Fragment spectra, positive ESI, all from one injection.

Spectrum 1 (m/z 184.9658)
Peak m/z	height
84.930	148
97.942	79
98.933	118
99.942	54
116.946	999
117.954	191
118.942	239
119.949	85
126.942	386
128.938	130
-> Likely inorganic or metal-containing ion. Estimated probability 0.80. Elutes at 9.4 min.

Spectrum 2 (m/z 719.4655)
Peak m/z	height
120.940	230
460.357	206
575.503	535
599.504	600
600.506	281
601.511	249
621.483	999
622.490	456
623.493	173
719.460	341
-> Tentative composition C39H69NaO8P+. Estimated probability 0.51. Elutes at 9.3 min.
Fragment ions: m/z 460.357 C29H48O4+•; m/z 599.504 C37H68NaO4+; m/z 621.483 C39H66NaO4+ (loss of H3PO4); m/z 622.490 C39H67NaO4+•; m/z 719.460 C39H69NaO8P+ precursor

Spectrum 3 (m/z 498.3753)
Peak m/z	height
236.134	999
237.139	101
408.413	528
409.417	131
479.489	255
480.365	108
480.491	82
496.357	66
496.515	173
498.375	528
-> Precursor loses H2O to 480.365. No formula scored well. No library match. Elutes at 9.3 min.

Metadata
Organism: Cortinarius athabascus
Instrument: impact HD
Extract: methanol
Material: mushroom fruiting body tissue
Setting: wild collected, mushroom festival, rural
Project: Mount Pisgah Mushrooms 2019 Samples
Keywords: Mushrooms, Mount Pisgah
MassIVE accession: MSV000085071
